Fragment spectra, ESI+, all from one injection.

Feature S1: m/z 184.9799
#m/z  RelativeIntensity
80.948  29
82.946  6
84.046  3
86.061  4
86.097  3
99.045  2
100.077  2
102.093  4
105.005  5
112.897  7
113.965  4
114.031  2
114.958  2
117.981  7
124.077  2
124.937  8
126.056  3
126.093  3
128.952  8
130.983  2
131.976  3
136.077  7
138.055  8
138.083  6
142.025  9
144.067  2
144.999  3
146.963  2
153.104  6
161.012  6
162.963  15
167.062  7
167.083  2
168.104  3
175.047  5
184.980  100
No annotation. Elutes at 0.5 min.

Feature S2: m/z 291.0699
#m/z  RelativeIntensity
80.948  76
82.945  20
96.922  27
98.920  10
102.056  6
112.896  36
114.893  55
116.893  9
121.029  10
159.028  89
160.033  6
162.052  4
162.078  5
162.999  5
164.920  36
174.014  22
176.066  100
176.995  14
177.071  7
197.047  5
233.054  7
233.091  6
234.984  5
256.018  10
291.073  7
Mass differences fit C5H8O4 to 159.028. Low-mass fragments fit 102.056 C4H8NO2+. Elutes at 0.5 min.

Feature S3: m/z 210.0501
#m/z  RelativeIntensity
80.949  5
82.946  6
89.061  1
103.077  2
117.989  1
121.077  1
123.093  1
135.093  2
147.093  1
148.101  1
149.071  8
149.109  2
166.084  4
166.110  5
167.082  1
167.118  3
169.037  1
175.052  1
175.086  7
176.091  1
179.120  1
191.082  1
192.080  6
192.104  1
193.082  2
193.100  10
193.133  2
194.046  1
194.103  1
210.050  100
Low-mass fragments fit 89.061 C4H9O2+. Elutes at 0.5 min.

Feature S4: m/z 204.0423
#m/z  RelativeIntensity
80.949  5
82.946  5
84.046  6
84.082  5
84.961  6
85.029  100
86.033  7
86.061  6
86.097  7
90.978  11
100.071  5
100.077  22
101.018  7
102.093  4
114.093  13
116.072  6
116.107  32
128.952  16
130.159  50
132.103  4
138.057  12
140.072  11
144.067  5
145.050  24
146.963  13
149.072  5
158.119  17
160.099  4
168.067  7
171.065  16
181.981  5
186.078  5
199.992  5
Ion formula probably C9H11KNO2+. This ion alone may not settle the call. Elutes at 0.6 min.

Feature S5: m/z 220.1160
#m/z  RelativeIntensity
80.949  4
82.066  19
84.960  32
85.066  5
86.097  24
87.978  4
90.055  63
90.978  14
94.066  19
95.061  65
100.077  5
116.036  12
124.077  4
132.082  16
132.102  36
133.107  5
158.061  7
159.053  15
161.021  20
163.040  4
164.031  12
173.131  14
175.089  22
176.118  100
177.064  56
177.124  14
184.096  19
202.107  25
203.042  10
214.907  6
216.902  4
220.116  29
Ion formula probably C9H18NO5+. Elutes at 0.6 min.

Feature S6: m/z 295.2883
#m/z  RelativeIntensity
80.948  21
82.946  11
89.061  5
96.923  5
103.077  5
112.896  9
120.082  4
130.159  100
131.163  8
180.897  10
Low-mass fragments fit 89.061 C4H9O2+. Elutes at 0.7 min.

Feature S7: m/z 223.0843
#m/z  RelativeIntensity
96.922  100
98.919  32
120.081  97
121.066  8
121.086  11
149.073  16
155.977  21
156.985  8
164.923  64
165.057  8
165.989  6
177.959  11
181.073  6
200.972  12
Low-mass fragments fit 121.066 C8H9O+, 120.081 C8H10N+. Possible markers: 120.081 (phenylalanine immonium). Elutes at 0.7 min.

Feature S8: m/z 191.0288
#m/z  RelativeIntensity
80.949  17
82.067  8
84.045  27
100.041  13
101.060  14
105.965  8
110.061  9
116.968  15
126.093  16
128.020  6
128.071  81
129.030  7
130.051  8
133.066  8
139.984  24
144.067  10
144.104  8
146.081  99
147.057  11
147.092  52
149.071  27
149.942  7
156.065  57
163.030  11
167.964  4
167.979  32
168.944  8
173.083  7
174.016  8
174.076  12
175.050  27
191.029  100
Unknown. Elutes at 0.9 min.

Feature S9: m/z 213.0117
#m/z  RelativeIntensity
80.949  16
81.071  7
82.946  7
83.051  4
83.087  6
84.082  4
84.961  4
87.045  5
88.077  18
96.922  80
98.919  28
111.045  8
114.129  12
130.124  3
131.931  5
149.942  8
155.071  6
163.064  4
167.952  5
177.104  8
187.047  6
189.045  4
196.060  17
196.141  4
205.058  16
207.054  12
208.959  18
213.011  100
No confident match or formula. Elutes at 0.9 min.

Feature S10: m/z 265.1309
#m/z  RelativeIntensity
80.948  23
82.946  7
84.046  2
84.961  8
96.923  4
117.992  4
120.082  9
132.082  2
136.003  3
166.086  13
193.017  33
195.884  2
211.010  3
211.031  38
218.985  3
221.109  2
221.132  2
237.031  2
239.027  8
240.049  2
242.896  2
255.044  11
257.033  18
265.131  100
The ion is C12H22KN2O2+. This ion alone may not settle the call. Much of the strong signal is not assigned to this ion. Elutes at 1.0 min.

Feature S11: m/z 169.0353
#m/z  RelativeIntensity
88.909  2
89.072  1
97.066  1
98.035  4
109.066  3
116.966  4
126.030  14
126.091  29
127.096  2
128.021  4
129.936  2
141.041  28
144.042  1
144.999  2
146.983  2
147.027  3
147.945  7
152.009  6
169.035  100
The ion is C5H5N4O3+. Elutes at 1.0 min.
Peak assignments: 98.035: C3H4N3O+; 126.030: C4H4N3O2+; 141.041: C4H5N4O2+; 169.035: C5H5N4O3+ (precursor)

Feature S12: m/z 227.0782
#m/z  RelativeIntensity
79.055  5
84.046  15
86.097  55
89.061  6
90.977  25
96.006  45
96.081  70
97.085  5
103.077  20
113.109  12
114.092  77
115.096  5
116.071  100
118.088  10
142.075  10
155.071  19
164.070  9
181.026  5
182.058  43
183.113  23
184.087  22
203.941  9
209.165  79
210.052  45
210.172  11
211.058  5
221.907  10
[M+Na]+ of C11H12N2O2, probably Tryptophan, NC(Cc1c[nH]c2ccccc12)C(=O)O. This ion alone may not settle the call. Elutes at 1.1 min.
Peak assignments: 79.055: C6H7+; 84.046: C4H6NO+; 96.006: C2H3NNaO2+; 96.081: C6H10N+; 116.071: C5H10NO2+; 181.026: C10H6NaO2+; 182.058: C10H9NNaO+; 210.052: C11H9NNaO2+

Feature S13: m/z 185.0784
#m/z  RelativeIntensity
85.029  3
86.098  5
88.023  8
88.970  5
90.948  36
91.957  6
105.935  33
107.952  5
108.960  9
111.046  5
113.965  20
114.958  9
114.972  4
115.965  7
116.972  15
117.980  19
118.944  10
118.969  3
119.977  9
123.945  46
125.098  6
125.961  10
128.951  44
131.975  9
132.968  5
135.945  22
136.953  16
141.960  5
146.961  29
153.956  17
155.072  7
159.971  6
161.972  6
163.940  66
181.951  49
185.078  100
Ion formula probably C7H14NaO4+. The call may need more than this one scan. Much of the strong signal is not assigned to this ion. Elutes at 1.4 min.

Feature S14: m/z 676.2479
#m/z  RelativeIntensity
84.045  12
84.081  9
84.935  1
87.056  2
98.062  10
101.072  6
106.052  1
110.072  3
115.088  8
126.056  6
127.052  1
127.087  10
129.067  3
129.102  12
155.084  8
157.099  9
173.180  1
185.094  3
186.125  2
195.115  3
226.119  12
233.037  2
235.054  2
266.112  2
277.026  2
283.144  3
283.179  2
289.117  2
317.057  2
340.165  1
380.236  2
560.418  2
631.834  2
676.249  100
Low-mass fragments fit 126.056 C6H8NO2+, 115.088 C5H11N2O+, 101.072 C4H9N2O+, 98.062 C5H8NO+, 87.056 C3H7N2O+, 84.081 C5H10N+, 84.045 C4H6NO+. Possible markers: 84.081 (lysine or pipecolate immonium), 84.045 (glutamate or glutamine fragment). Elutes at 2.0 min.

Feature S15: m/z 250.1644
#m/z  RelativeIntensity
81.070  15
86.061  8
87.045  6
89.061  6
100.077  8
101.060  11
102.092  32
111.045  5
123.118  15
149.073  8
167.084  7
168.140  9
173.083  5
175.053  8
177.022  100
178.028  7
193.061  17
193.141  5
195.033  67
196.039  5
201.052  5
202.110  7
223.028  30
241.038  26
Low-mass fragments fit 123.118 C9H15+, 100.077 C5H10NO+, 89.061 C4H9O2+, 87.045 C4H7O2+, 86.061 C4H8NO+, 81.070 C6H9+. Elutes at 2.3 min.

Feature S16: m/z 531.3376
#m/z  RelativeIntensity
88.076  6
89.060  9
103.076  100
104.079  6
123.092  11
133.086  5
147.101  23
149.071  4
Likely formula C24H50O12 ([M+H]+, ion C24H51O12+). Elutes at 3.1 min.
Peak assignments: 89.060: C4H9O2+; 103.076: C5H11O2+; 133.086: C6H13O3+; 147.101: C7H15O3+
Chance of each structure for C24H50O12 [M+H]+: COCCOCCOCCOCCOCCOCCOCCOCCOCCOCCOCCOC 30%; COCCOCCOCCOCC(COCCOCCOCCOC)OCCOCCOCCOC (in silico) 3%; not listed 67%

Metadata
Organism or sample type: Homo sapiens
Mass spectrometer: Q Exactive
Preparation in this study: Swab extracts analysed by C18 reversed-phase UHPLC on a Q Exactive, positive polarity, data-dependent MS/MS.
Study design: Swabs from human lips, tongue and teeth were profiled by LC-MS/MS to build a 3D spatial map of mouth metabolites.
Material: mouth swab
Method: C18 RP-UHPLC, Q Exactive, positive mode
Project: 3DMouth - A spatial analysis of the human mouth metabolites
